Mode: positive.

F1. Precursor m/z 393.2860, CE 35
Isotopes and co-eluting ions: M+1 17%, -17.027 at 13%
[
    376.2612[100%] C21H34N3O3+ (NH3 lost)
    112.8962[11%]
    302.1875[6%]
    138.8597[5%]
    338.9786[5%]
    78.0742[5%]
]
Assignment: Tentative composition C21H37N4O3+. This scan alone may not settle the call. RT = 17.1 min

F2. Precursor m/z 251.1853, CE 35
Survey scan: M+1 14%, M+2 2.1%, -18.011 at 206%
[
    59.0495[100%] C3H7O+ (C9H20O4 lost)
    57.0337[15%] C3H5O+ (C9H22O4 lost)
    176.8763[13%]
    117.0915[10%] C6H13O2+ (C6H14O3 lost)
    131.8668[7%]
    220.9408[6%]
    99.0612[6%]
    112.8960[6%]
    59.9449[6%]
    243.2590[5%]
]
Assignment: C12H27O5+; most likely C12H26O5 as [M+H]+. No structure assigned. Likely class: Organooxygen compounds. This scan alone may not settle the call. RT = 17.1 min.
Structure candidates for C12H26O5 [M+H]+, most likely first: Tetrapropylene glycol, CC(O)COC(C)COC(C)COC(C)CO (0.48); CC(O)COCC(C)OC(C)COCC(C)O (0.06); 1-[2-[2-(2-hydroxypropoxy)propoxy]propoxy]propan-2-ol, CC(O)COCC(C)OCC(C)OCC(C)O (0.05); 3-[3-[3-(3-hydroxypropoxy)propoxy]propoxy]propan-1-ol, OCCCOCCCOCCCOCCCO (0.03); other (0.38)

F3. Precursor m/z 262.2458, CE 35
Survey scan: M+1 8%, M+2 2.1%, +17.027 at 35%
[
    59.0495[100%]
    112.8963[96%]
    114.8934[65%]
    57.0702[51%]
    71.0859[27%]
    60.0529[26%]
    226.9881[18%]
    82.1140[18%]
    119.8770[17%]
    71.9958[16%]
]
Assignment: Ion formula C15H33O3+; adduct and structure open. What was isolated is the M+1 isotope of that ion. RT = 17.1 min

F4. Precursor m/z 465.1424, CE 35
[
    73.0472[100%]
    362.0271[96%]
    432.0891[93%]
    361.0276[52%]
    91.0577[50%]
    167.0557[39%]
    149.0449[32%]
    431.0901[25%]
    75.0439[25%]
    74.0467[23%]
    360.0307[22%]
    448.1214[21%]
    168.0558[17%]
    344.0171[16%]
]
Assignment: Reads as metal adduct ion. RT = 17.0 min

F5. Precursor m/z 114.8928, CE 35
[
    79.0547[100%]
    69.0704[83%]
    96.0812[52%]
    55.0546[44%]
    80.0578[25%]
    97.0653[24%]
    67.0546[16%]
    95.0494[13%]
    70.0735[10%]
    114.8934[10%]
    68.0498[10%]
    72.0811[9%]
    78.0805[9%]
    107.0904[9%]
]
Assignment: Unknown. The spectrum may be mixed. RT = 17.1 min

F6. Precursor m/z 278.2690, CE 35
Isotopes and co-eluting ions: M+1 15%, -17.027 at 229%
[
    59.0495[100%] C3H7O+
    103.0758[82%] C5H11O2+ (C10H25NO lost)
    57.0702[38%] C4H9+
    71.0859[38%] C5H11+
    85.1016[29%] C6H13+ (C9H23NO3 lost)
    121.0864[17%] C5H13O3+ (C10H23N lost)
    149.0239[14%]
    219.0570[3%]
    83.0859[3%]
]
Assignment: Tentatively 1-[2-(2-methoxyethoxy)ethoxy]decane, CCCCCCCCCCOCCOCCOC or a related isomer (C15H32O3, [M+NH4]+). RT = 17.1 min.
Structure candidates for C15H32O3 [M+NH4]+, most likely first: 1-[2-(2-methoxyethoxy)ethoxy]decane, CCCCCCCCCCOCCOCCOC (0.52); 2-(1-decoxypropan-2-yloxy)ethanol, CCCCCCCCCCOCC(C)OCCO (0.04); other (0.44)

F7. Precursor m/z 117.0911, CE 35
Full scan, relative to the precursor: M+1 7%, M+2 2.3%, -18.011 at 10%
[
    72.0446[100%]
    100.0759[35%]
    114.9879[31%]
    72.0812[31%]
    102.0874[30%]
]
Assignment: C6H13O2+; most likely C6H12O2 as [M+H]+. No structure assigned. Much of the strong signal is not assigned to this ion. RT = 17.1 min

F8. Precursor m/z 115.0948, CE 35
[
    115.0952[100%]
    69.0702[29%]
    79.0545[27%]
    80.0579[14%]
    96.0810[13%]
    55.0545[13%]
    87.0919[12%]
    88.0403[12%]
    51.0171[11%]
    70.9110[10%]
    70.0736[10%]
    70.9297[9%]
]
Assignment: [M+H]+ of C6H11NO; best candidate, uncertain: Caprolactam, OC1=NCCCCC1. What was isolated is the M+1 isotope of that ion. The spectrum may be mixed. RT = 17.1 min

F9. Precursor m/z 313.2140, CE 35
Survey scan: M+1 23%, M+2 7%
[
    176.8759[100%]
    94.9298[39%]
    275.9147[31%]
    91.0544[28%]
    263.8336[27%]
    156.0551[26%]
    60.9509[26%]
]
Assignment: Ion formula C16H34KO3+; adduct and structure open. This ion alone may not settle the call. Much of the strong signal is not assigned to this ion. RT = 17.1 min

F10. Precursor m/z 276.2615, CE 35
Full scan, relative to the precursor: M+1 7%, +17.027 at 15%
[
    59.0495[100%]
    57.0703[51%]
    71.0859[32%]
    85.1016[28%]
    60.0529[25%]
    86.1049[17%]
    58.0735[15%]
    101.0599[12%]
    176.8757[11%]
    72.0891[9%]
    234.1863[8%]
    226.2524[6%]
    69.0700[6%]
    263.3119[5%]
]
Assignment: C16H35O3+; most likely C16H34O3 as [M+H]+. No structure assigned. What was isolated is the M+1 isotope of that ion. RT = 17.1 min

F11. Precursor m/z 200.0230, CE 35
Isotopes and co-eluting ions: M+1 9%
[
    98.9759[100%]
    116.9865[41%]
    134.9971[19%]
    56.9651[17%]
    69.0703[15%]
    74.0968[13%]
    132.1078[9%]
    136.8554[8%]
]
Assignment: Reads as inorganic or metal-containing ion. RT = 17.1 min

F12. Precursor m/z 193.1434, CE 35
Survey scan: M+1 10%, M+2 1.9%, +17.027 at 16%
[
    59.0495[100%] C3H7O+ (C6H14O3 lost)
    57.0338[5%] C3H5O+ (C6H16O3 lost)
    110.9071[5%]
    59.9498[4%]
]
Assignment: C9H21O4+; most likely C9H20O4 as [M+H]+. No structure assigned. RT = 17.1 min.
Structure candidates for C9H20O4 [M+H]+, most likely first: 2-[2-(2-hydroxypropoxy)propoxy]propan-1-ol, CC(O)COC(C)COC(C)CO (0.30); CC(CO)OCCCOCCCO (in silico) (0.03); other (0.67)

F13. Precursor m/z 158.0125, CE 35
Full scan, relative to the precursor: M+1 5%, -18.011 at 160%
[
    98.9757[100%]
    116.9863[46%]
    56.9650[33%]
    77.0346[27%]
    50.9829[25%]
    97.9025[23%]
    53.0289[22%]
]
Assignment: Reads as calcium adduct ion (CaC4H8NO3+). RT = 17.1 min

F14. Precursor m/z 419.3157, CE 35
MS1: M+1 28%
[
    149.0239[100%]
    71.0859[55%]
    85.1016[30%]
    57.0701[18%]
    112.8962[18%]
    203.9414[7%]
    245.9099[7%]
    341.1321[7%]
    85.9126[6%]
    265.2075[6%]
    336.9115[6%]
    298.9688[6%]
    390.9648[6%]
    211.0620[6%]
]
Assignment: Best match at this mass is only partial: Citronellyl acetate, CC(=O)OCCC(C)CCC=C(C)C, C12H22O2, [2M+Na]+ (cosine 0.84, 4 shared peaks). Tentative formulas, best first: C26H43O4+ (50% of fragment height). Top candidate: [M+H]+ of C26H42O4. Assuming C26H43O4+: fragment formulas: 149.0239 C8H5O3+, 85.1016 C6H13+, 71.0859 C5H11+, 57.0701 C4H9+. RT = 17.1 min

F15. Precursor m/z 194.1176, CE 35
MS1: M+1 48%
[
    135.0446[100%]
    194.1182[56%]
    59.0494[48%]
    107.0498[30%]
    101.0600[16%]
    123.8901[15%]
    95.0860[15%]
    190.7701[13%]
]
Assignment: Neutral losses: C3H9N to 135.0446. RT = 17.1 min

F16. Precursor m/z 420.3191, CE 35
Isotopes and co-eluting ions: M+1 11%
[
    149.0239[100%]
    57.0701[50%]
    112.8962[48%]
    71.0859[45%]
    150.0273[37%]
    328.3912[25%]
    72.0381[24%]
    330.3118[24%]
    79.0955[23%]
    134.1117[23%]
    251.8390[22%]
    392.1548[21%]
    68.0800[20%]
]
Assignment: Ion formula C26H43O4+; adduct and structure open. What was isolated is the M+1 isotope of that ion. RT = 17.0 min

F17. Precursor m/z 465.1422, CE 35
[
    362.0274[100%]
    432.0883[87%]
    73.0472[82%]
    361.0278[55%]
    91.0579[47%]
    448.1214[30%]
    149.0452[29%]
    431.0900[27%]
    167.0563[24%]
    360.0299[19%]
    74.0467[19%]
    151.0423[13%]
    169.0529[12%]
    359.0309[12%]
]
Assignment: Reads as metal adduct ion. RT = 17.1 min

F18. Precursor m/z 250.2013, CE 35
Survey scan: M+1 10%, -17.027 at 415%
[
    57.0339[100%] C3H5O+ (C9H23NO3 lost)
    59.0494[28%] C3H7O+ (C9H21NO3 lost)
    176.8761[18%]
    157.1223[9%] C9H17O2+ (C3H11NO2 lost)
    94.9298[9%]
    183.8173[7%]
    61.0865[7%]
    126.0953[7%]
    50.0346[6%]
]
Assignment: Tentative composition C12H28NO4+. RT = 17.1 min.
Structure candidates for C12H24O4 [M+NH4]+, most likely first: C=CCOCC(C)OCC(C)OCC(C)O (0.31); 2-[2-(2-prop-2-enoxypropoxy)propoxy]propan-1-ol, C=CCOC(C)COC(C)COC(C)CO (0.05); other (0.64)

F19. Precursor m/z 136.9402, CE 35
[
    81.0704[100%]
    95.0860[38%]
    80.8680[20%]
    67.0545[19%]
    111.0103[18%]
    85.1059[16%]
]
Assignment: No confident match or formula. The spectrum may be mixed. RT = 17.1 min

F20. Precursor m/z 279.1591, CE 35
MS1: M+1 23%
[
    149.0239[100%] C8H5O3+ (C8H18O lost)
    59.0495[20%] C3H7O+
    57.0702[19%] C4H9+
    103.0759[18%] C5H11O2+ (C11H12O2 lost)
    71.0860[9%] C5H11+
    219.0580[8%]
    85.1015[5%] C6H13+ (C10H10O4 lost)
    201.0467[5%]
    104.0790[4%]
    60.0528[4%]
    58.0735[3%]
    121.0290[3%]
    121.0864[2%]
]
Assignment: C16H23O4+; most likely C16H22O4 as [M+H]+. No structure assigned. Likely class: Benzene and substituted derivatives. RT = 17.1 min.
Structure candidates for C16H22O4 [M+H]+, most likely first: Octyl hydrogen phthalate, CCCCCCCCOC(=O)c1ccccc1C(=O)O (0.21); Dibutyl phthalate, CCCCOC(=O)c1ccccc1C(=O)OCCCC (0.08); Diisobutyl phthalate, CC(C)COC(=O)c1ccccc1C(=O)OCC(C)C (0.07); other (0.64)

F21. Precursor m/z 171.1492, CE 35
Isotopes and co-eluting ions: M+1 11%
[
    72.0448[100%] C3H6NO+ (C6H13N lost)
    89.0712[47%] C3H9N2O+ (C6H10 lost)
    55.0545[35%] C4H7+ (C5H12N2O lost)
    171.1497[35%] precursor
    94.9300[23%]
    83.0859[22%] C6H11+ (C3H8N2O lost)
    157.0223[20%]
    66.9229[18%]
    69.0702[17%] C5H9+ (C4H10N2O lost)
    94.0610[16%]
    52.9395[15%]
    89.8768[14%]
]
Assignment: [M+H]+ of C9H18N2O; best candidate, uncertain: 3-Cyclohexyl-1,1-dimethylurea, CN(C)C(=O)NC1CCCCC1. RT = 17.0 min.
Structure candidates for C9H18N2O [M+H]+, most likely first: 3-Cyclohexyl-1,1-dimethylurea, CN(C)C(=O)NC1CCCCC1 (0.57); N,N,4,4,6-pentamethyl-5,6-dihydro-1,3-oxazin-2-amine, CC1CC(C)(C)N=C(N(C)C)O1 (0.05); other (0.38)

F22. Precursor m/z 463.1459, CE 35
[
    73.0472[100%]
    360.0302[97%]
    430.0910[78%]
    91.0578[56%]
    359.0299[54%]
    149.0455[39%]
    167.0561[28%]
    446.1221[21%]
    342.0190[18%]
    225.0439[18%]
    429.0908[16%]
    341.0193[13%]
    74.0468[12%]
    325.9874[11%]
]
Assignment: Reads as siloxane background ion. RT = 17.1 min

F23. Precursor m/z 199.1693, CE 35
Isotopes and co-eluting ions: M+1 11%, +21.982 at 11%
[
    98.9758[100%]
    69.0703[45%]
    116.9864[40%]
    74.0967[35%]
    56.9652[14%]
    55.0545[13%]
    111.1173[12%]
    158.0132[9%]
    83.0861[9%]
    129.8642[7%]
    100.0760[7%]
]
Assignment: Tentative composition C12H23O2+. Much of the strong signal is not assigned to this ion. RT = 17.1 min

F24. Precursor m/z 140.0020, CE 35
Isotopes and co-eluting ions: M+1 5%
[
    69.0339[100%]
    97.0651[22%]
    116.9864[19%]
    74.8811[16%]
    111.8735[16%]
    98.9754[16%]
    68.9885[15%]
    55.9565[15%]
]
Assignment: No annotation. RT = 17.1 min

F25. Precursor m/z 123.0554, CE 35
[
    123.0558[100%] precursor
    80.0498[50%] C5H6N+ (HNCO lost)
    96.0448[24%] C5H6NO+ (HCN lost)
    50.9481[14%]
    75.0772[13%]
    67.9733[13%]
]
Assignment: Tentatively Isonicotinamide, NC(=O)c1ccncc1 or a related isomer (C6H6N2O, [M+H]+). RT = 17.1 min.
Structure candidates for C6H6N2O [M+H]+, most likely first: Nicotinamide, NC(=O)c1cccnc1 (0.30); Isonicotinamide, NC(=O)c1ccncc1 (0.30); 4H-pyrrolo[1,2-e][1,2,5]oxadiazine, C1=NOc2cccn2C1 (0.03); other (0.37)

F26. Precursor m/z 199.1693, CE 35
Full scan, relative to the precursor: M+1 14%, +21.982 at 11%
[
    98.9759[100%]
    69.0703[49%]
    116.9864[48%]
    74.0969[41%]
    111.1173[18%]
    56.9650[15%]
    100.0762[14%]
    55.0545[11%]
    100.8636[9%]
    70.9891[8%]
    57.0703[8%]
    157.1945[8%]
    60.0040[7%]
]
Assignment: Tentative composition C12H23O2+. Much of the strong signal is not assigned to this ion. RT = 17.0 min

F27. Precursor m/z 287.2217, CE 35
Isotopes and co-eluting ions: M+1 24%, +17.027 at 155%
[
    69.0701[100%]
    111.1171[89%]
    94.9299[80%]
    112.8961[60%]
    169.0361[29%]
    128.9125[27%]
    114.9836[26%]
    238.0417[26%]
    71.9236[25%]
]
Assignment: Likely 2,2,4-Trimethyl-1,3-pentadienol diisobutyrate, CC(C)C(=O)OCC(C)(C)C(OC(=O)C(C)C)C(C)C (C16H30O4, [M+H]+). Much of the strong signal is not assigned to this ion. RT = 17.1 min

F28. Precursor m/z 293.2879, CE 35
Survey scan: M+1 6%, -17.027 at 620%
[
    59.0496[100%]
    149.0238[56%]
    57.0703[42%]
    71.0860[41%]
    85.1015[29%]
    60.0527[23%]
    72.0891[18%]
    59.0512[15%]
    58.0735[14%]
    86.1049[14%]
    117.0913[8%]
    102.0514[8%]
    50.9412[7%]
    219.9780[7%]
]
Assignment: C16H38NO3+; most likely C16H34O3 as [M+NH4]+. No structure assigned. What was isolated is the M+1 isotope of that ion. RT = 17.1 min

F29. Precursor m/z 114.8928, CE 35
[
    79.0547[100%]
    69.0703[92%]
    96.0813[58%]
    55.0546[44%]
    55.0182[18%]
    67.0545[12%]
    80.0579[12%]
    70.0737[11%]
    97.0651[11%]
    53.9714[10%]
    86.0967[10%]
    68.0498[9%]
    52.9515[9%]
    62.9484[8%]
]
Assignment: No annotation. The spectrum may be mixed. RT = 17.1 min

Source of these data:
Organism: Vibrio cholerae
Instrument: Thermo Fusion Orbitrap
Sample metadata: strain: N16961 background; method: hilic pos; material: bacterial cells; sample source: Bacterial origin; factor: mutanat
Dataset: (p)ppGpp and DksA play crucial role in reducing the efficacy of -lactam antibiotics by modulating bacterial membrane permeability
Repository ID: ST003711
